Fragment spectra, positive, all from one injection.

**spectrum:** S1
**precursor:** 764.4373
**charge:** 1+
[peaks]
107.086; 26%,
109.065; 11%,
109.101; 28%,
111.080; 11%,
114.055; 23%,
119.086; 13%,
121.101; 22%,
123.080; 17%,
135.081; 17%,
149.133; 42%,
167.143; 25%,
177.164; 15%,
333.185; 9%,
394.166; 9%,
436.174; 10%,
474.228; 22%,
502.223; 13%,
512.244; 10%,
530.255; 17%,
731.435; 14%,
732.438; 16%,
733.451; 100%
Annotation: Fragments with one fitting formula: 167.143 C11H19O+, 149.133 C11H17+, 135.081 C9H11O+, 123.080 C8H11O+, 121.101 C9H13+, 119.086 C9H11+, 114.055 C5H8NO2+, 111.080 C7H11O+, 109.101 C8H13+, 109.065 C7H9O+, 107.086 C8H11+. Formula: undetermined. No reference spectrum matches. Eluted at 457 s.

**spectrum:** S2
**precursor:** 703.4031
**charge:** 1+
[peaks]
107.086; 68% <C8H11+>,
109.065; 20% <C7H9O+>,
109.101; 93% <C8H13+>,
121.101; 52% <C9H13+>,
123.081; 50% <C8H11O+>,
125.096; 48% <C8H13O+>,
133.101; 21% <C10H13+>,
135.080; 20% <C9H11O+>,
149.096; 23% <C10H13O+>,
149.133; 100% <C11H17+>,
159.117; 43% <C12H15+>,
165.128; 34% <C11H17O+>,
167.143; 86% <C11H19O+>,
169.086; 20% <C9H13O3+>,
177.091; 35% <C11H13O2+>,
187.112; 23% <C13H15O+>,
215.106; 27% <C14H15O2+>,
289.216; 32% <C19H29O2+>,
293.211; 19% <C18H29O3+>,
435.310; 64% <C26H43O5+>,
436.314; 26%,
685.431; 27%
Annotation: Likely formula C39H58O11 ([M+H]+, ion C39H59O11+). Estimated probability 0.84. Eluted at 457 s.

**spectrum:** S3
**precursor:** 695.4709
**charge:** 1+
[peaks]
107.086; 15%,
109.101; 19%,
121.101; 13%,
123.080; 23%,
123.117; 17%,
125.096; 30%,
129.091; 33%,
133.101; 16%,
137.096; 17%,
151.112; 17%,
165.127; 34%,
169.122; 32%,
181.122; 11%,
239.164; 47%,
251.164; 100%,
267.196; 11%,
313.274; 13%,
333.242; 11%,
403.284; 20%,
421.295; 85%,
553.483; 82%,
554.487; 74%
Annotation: Fragments with one fitting formula: 169.122 C10H17O2+, 165.127 C11H17O+, 151.112 C10H15O+, 137.096 C9H13O+, 133.101 C10H13+, 129.091 C7H13O2+, 125.096 C8H13O+, 123.117 C9H15+, 123.080 C8H11O+, 121.101 C9H13+, 109.101 C8H13+, 107.086 C8H11+. Formula: undetermined. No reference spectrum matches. Eluted at 464 s.

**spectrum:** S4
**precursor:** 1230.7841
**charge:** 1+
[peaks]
113.060; 3%,
121.101; 4%,
249.098; 3%,
285.222; 9% <C20H29O+>,
392.317; 3%,
562.623; 3%,
592.427; 4%,
599.050; 4%,
628.394; 3%,
629.401; 4%,
630.408; 4%,
775.694; 3%,
1126.780; 4%,
1150.767; 6%,
1168.779; 28%,
1169.787; 8%,
1186.793; 96% <C62H112N3O18+ (CO2 lost)>,
1187.798; 21%,
1194.765; 9% <C63H108N3O18+ (2 H2O lost)>,
1212.772; 28% <C63H110N3O19+ (H2O lost)>,
1213.774; 11%,
1230.784; 100% <precursor>
Annotation: [M+H]+ of C63H111N3O20; a weak lead is Malolactomycin A, CN=C(NC)NCCCCCC=C(C)CC(C)C1OC(=O)C(C)C(O)C(C)=CCC(O)C(C)C(O)CC(O)C(C)C(O)CCC(C)C(O)CC2(O)OC(CC(OC(=O)CC(=O)O)CC(O)CC(O)CC(O)C(C)C(O)C=CC=CC1C)CC(O)C2O or something close to it. Estimated probability 0.50. Eluted at 465 s.
Ranked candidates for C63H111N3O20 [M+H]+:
Malolactomycin A, CN=C(NC)NCCCCCC=C(C)CC(C)C1OC(=O)C(C)C(O)C(C)=CCC(O)C(C)C(O)CC(O)C(C)C(O)CCC(C)C(O)CC2(O)OC(CC(OC(=O)CC(=O)O)CC(O)CC(O)CC(O)C(C)C(O)C=CC=CC1C)CC(O)C2O: 0.28
Malolactomycin B, CN=C(NC)NCCCCCC=C(C)CC(C)C1OC(=O)C(C)C(O)C(C)=CCC(O)C(C)C(O)CC(O)C(C)C(O)CCC(C)C(O)CC2(O)OC(CC(O)CC(OC(=O)CC(=O)O)CC(O)CC(O)C(C)C(O)C=CC=CC1C)CC(O)C2O: 0.11
CN=C(NC)NCCCCC=C(C)CC(C)C1OC(=O)C(C)C(O)C(C)=CCC(O)C(C)C(O)CC(O)C(C)C(O)CCCC(C)C(O)CC2(O)OC(CC(OC(=O)CC(=O)O)CC(O)CC(O)CC(O)C(C)C(O)C=CC=CC1C)CC(O)C2O: 0.06
Antibiotic RK 634, CN=C(NC)NCCCCCC=C(C)CC(C)C1OC(=O)C(C)C(O)C(C)=CCC(O)C(C)C(O)CC(O)C(C)C(O)CCC(C)C(O)CC2OC(CC(OC(=O)CC(=O)O)CC(O)CC(O)C(O)C(C)C(O)C(O)C=CC=CC1C)CC(O)C2O: 0.03
other: 0.52

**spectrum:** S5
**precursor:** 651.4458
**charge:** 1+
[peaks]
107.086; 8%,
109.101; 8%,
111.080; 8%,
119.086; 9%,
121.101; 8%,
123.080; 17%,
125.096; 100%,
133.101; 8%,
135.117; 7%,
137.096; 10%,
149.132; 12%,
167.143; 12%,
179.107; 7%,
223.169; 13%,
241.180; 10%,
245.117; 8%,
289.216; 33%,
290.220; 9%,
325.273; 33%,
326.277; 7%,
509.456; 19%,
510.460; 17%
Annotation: Tentative formulas, best first: C37H63O9+, score 0.90. If right, neutral C37H62O9, [M+H]+. Under C37H63O9+: peaks explained: 325.273 C20H37O3+, 289.216 C19H29O2+, 245.117 C15H17O3+, 241.180 C14H25O3+, 223.169 C14H23O2+, 179.107 C11H15O2+, 167.143 C11H19O+, 149.132 C11H17+, 137.096 C9H13O+, 135.117 C10H15+, 133.101 C10H13+, 125.096 C8H13O+, 123.080 C8H11O+, 121.101 C9H13+, 119.086 C9H11+, 111.080 C7H11O+, 109.101 C8H13+, 107.086 C8H11+. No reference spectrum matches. Eluted at 468 s.

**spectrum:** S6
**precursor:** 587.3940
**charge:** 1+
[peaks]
107.086; 31% <C8H11+>,
109.101; 49% <C8H13+>,
111.081; 14% <C7H11O+>,
113.060; 9% <C6H9O2+>,
119.086; 12% <C9H11+>,
121.101; 25% <C9H13+>,
123.042; 11%,
123.080; 31% <C8H11O+>,
123.117; 13% <C9H15+>,
125.096; 11% <C8H13O+>,
133.101; 9% <C10H13+>,
149.133; 57% <C11H17+>,
159.117; 14% <C12H15+>,
165.127; 10% <C11H17O+>,
167.143; 42% <C11H19O+>,
177.164; 9% <C13H21+>,
187.112; 11% <C13H15O+>,
189.127; 10% <C13H17O+>,
245.118; 19% <C15H17O3+>,
289.216; 100% <C19H29O2+>,
290.220; 11%,
303.232; 12% <C20H31O2+>
Annotation: Likely formula C35H54O7 ([M+H]+, ion C35H55O7+). Estimated probability 0.73. Eluted at 469 s.

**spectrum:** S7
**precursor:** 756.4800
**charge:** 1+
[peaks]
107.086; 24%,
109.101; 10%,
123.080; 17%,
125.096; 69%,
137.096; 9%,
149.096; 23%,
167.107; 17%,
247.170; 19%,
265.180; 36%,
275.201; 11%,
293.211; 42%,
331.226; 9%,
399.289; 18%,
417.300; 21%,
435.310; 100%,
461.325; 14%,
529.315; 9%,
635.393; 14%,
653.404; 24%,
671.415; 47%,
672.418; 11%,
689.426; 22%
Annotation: Fragments with one fitting formula: 149.096 C10H13O+, 137.096 C9H13O+, 125.096 C8H13O+, 123.080 C8H11O+, 109.101 C8H13+, 107.086 C8H11+. Tentative formulas, best first: C40H71NO10P+, score 0.36; C42H66N3O9+, score 0.24. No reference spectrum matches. Eluted at 473 s.

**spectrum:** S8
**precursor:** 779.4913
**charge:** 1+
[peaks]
747.466; 100% <C40H68NaO11+ (CH4O lost)>,
748.469; 23%,
779.492; 60% <precursor>
Annotation: Best ion formula, uncertain: C41H72NaO12+. Estimated probability 0.57. Eluted at 474 s.

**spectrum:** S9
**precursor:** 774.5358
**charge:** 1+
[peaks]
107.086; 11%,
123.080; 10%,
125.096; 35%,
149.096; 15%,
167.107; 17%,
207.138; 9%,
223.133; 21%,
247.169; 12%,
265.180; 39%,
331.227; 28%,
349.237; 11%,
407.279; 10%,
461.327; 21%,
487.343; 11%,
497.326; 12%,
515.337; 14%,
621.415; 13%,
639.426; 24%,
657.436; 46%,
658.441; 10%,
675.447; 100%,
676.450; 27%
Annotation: Fragments with one fitting formula: 167.107 C10H15O2+, 149.096 C10H13O+, 125.096 C8H13O+, 123.080 C8H11O+, 107.086 C8H11+. Formula: undetermined. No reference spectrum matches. Eluted at 474 s.

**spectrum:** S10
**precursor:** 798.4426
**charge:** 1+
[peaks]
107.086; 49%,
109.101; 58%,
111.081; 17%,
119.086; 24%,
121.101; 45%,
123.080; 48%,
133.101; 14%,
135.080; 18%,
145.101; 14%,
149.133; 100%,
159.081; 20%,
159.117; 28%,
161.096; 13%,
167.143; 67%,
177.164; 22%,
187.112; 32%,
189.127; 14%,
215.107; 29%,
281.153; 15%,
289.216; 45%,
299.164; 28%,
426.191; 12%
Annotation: Fragments with one fitting formula: 167.143 C11H19O+, 159.117 C12H15+, 149.133 C11H17+, 145.101 C11H13+, 135.080 C9H11O+, 133.101 C10H13+, 123.080 C8H11O+, 121.101 C9H13+, 119.086 C9H11+, 111.081 C7H11O+, 109.101 C8H13+, 107.086 C8H11+. Formula: undetermined. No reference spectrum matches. Eluted at 478 s.

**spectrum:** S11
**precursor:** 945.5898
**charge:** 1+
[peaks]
109.065; 8% <C7H9O+>,
113.060; 8% <C6H9O2+>,
121.101; 7% <C9H13+>,
123.081; 9% <C8H11O+>,
125.096; 13% <C8H13O+>,
126.055; 12% <C6H8NO2+>,
138.055; 30% <C7H8NO2+>,
168.065; 22% <C8H10NO3+>,
171.102; 7% <C9H15O3+>,
186.076; 25% <C8H12NO4+>,
204.087; 100% <C8H14NO5+>,
265.180; 8% <C16H25O3+>,
331.227; 10% <C21H31O3+>,
443.316; 14% <C28H43O4+>,
449.289; 17% <C26H41O6+>,
461.328; 17% <C31H43NO2+•>,
469.332; 9% <C30H45O4+>,
621.415; 17%,
639.426; 47%,
657.437; 79%,
658.442; 17%,
860.514; 24% <C47H74NO13+ (CH11NO3 lost)>
Annotation: Likely formula C48H81NO16 ([M+NH4]+, ion C48H85N2O16+). Class: Organooxygen compounds. Estimated probability 0.88. Eluted at 478 s.

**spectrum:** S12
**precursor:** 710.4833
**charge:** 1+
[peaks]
125.096; 5% <C8H13O+>,
127.075; 5% <C7H11O2+>,
137.096; 13% <C9H13O+>,
165.128; 5% <C11H17O+>,
191.143; 5% <C13H19O+>,
239.164; 29% <C14H23O3+>,
251.164; 100% <C15H23O3+>,
252.168; 9%,
321.206; 7% <C19H29O4+>,
335.222; 10% <C20H31O4+>,
369.242; 5% <C24H33O3+>,
375.253; 6% <C23H35O4+>,
387.253; 10% <C24H35O4+>,
393.264; 8% <C23H37O5+>,
447.311; 35% <C27H43O5+>,
448.315; 5%,
473.326; 15% <C29H45O5+>,
568.502; 23%,
569.506; 8%,
625.410; 8% <C38H57O7+ (CH11NO3 lost)>,
643.421; 42% <C38H59O8+ (CH9NO2 lost)>,
644.424; 10%
Annotation: [M+NH4]+ of C39H64O10; a weak lead is COC1CC(CC2CCC(C)C(C(C)C(=O)O)O2)OC2(OC(C)(C3CCC(C)(C4OC(C5OC(=O)C(C)CC5C)CC4C)O3)CC2C)C1C or something close to it. Estimated probability 0.51. Eluted at 479 s.
Ranked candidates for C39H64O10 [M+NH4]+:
COC1CC(CC2CCC(C)C(C(C)C(=O)O)O2)OC2(OC(C)(C3CCC(C)(C4OC(C5OC(=O)C(C)CC5C)CC4C)O3)CC2C)C1C: 0.19
other: 0.81

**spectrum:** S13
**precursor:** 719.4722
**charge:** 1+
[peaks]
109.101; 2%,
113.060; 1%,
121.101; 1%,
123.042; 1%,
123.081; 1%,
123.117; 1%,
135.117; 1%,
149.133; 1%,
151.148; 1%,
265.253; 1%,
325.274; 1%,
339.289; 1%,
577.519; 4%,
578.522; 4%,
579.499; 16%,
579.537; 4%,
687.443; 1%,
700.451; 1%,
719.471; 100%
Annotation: Fragments with one fitting formula: 149.133 C11H17+, 123.117 C9H15+, 109.101 C8H13+. Formula: undetermined. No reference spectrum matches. Eluted at 494 s.

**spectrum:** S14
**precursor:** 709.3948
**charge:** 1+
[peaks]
107.086; 30% <C8H11+>,
109.101; 16% <C8H13+>,
121.101; 9% <C9H13+>,
123.080; 13% <C8H11O+>,
125.096; 56% <C8H13O+>,
126.099; 15%,
135.080; 9% <C9H11O+>,
137.096; 15% <C9H13O+>,
143.107; 9% <C8H15O2+>,
149.096; 29% <C10H13O+>,
150.100; 11%,
167.107; 36% <C10H15O2+>,
168.110; 14%,
177.127; 10% <C12H17O+>,
247.169; 12% <C16H23O2+>,
248.173; 10%,
265.180; 42% <C16H25O3+>,
266.183; 33%,
567.498; 31%,
568.502; 27%,
691.382; 20% <C39H56NaO9+ (H2O lost)>,
709.393; 100% <precursor>
Annotation: Likely formula C39H58O10 ([M+Na]+, ion C39H58NaO10+). This scan alone may not settle the call. Estimated probability 0.82. Eluted at 494 s.

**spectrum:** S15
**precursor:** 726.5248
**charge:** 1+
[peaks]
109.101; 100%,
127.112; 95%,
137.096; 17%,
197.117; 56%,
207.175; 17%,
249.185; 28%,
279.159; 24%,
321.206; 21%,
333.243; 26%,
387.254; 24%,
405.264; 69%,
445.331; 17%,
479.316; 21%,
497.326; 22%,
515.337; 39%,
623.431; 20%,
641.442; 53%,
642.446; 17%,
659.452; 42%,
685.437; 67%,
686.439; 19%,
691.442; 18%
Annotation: Fragments with one fitting formula: 137.096 C9H13O+, 127.112 C8H15O+, 109.101 C8H13+. Formula: undetermined. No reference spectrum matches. Eluted at 504 s.

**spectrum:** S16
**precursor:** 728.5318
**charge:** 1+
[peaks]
107.086; 18% <C8H11+>,
109.101; 22% <C8H13+>,
125.096; 51% <C8H13O+>,
127.112; 23% <C8H15O+>,
137.096; 19% <C9H13O+>,
149.096; 17% <C10H13O+>,
167.107; 23% <C10H15O2+>,
207.138; 18% <C13H19O2+>,
247.169; 18% <C16H23O2+>,
265.180; 57% <C16H25O3+>,
331.227; 21% <C21H31O3+>,
407.280; 21% <C24H39O5+>,
435.311; 16% <C26H43O5+>,
461.327; 26%,
483.347; 22%,
607.437; 25%,
611.432; 19% <C38H59O6+>,
625.447; 57% <C39H61O6+>,
629.442; 34% <C38H61O7+ (C2H13NO3 lost)>,
643.458; 100% <C39H63O7+ (CH11NO3 lost)>,
644.461; 18%,
661.467; 20% <C39H65O8+ (CH9NO2 lost)>
Annotation: [M+NH4]+ of C40H70O10; a weak lead is COC1CC(CC2CCC(C)C(C(C)CO)O2)OC2(OC(C)(C3CCC(C)(C4OC(C5OC(O)(CO)C(C)CC5C)CC4C)O3)CC2C)C1C or something close to it. Estimated probability 0.50. Eluted at 509 s.
Ranked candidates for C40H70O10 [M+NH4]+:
COC1CC(CC2CCC(C)C(C(C)CO)O2)OC2(OC(C)(C3CCC(C)(C4OC(C5OC(O)(CO)C(C)CC5C)CC4C)O3)CC2C)C1C: 0.17
COC1CC(CC2CCC(C)C(C(C)C(=O)O)O2)OC2(OC(C)(C3CCC(C)(C4OC(C(O)C(C)CC(C)C(C)O)CC4C)O3)CC2C)C1C: 0.05
other: 0.78

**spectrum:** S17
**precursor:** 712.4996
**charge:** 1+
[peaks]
107.086; 23% <C8H11+>,
109.101; 15% <C8H13+>,
125.096; 67% <C8H13O+>,
149.096; 23% <C10H13O+>,
167.107; 17% <C10H15O2+>,
207.138; 41% <C13H19O2+>,
247.169; 28% <C16H23O2+>,
265.180; 56% <C16H25O3+>,
277.180; 68% <C17H25O3+>,
331.227; 37% <C21H31O3+>,
349.237; 30% <C21H33O4+>,
361.239; 17% <C25H31NO+•>,
405.264; 35% <C24H37O5+>,
443.315; 26%,
453.301; 25%,
461.326; 70% <C28H45O5+>,
471.311; 20%,
577.389; 22%,
595.399; 45% <C37H55O6+>,
613.410; 100% <C37H57O7+ (C2H13NO3 lost)>,
614.413; 29%,
631.420; 32% <C37H59O8+ (C2H11NO2 lost)>
Annotation: Best ion formula, uncertain: C39H70NO10+. Estimated probability 0.60. Eluted at 510 s.

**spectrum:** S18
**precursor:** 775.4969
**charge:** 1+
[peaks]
743.471; 35% <C41H68NaO10+ (CH4O lost)>,
744.475; 9%,
775.497; 100% <precursor>
Annotation: Likely formula C42H72O11 ([M+Na]+, ion C42H72NaO11+). This ion alone may not settle the call. Estimated probability 0.72. Eluted at 533 s.

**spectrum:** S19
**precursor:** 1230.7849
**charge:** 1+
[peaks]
158.964; 6%,
226.952; 29%,
341.296; 3%,
346.953; 3%,
362.926; 23%,
414.940; 5%,
430.914; 29%,
498.904; 7%,
566.892; 4%,
722.472; 6%,
1126.774; 7% <C60H108N3O16+>,
1150.772; 7% <C62H108N3O16+ (CH4O4 lost)>,
1168.783; 28% <C62H110N3O17+ (CH2O3 lost)>,
1169.783; 6%,
1186.794; 97% <C62H112N3O18+ (CO2 lost)>,
1187.798; 26%,
1194.764; 4% <C63H108N3O18+ (2 H2O lost)>,
1195.762; 3%,
1198.759; 4%,
1212.773; 29% <C63H110N3O19+ (H2O lost)>,
1213.778; 7%,
1230.784; 100% <precursor>
Annotation: Likely formula C63H111N3O20 ([M+H]+, ion C63H112N3O20+). Estimated probability 0.75. Eluted at 647 s.
Ranked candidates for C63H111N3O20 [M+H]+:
Malolactomycin A, CN=C(NC)NCCCCCC=C(C)CC(C)C1OC(=O)C(C)C(O)C(C)=CCC(O)C(C)C(O)CC(O)C(C)C(O)CCC(C)C(O)CC2(O)OC(CC(OC(=O)CC(=O)O)CC(O)CC(O)CC(O)C(C)C(O)C=CC=CC1C)CC(O)C2O: 0.28
Malolactomycin B, CN=C(NC)NCCCCCC=C(C)CC(C)C1OC(=O)C(C)C(O)C(C)=CCC(O)C(C)C(O)CC(O)C(C)C(O)CCC(C)C(O)CC2(O)OC(CC(O)CC(OC(=O)CC(=O)O)CC(O)CC(O)C(C)C(O)C=CC=CC1C)CC(O)C2O: 0.11
CN=C(NC)NCCCCC=C(C)CC(C)C1OC(=O)C(C)C(O)C(C)=CCC(O)C(C)C(O)CC(O)C(C)C(O)CCCC(C)C(O)CC2(O)OC(CC(OC(=O)CC(=O)O)CC(O)CC(O)CC(O)C(C)C(O)C=CC=CC1C)CC(O)C2O: 0.06
Antibiotic RK 634, CN=C(NC)NCCCCCC=C(C)CC(C)C1OC(=O)C(C)C(O)C(C)=CCC(O)C(C)C(O)CC(O)C(C)C(O)CCC(C)C(O)CC2OC(CC(OC(=O)CC(=O)O)CC(O)CC(O)C(O)C(C)C(O)C(O)C=CC=CC1C)CC(O)C2O: 0.03
other: 0.52

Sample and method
Species: Streptomyces sp.
Instrument: Q Exactive
Medium: ISP-2 agar
Method: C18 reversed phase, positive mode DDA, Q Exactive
Material: culture extract
Extract: methanol
Time: 14 days
Study: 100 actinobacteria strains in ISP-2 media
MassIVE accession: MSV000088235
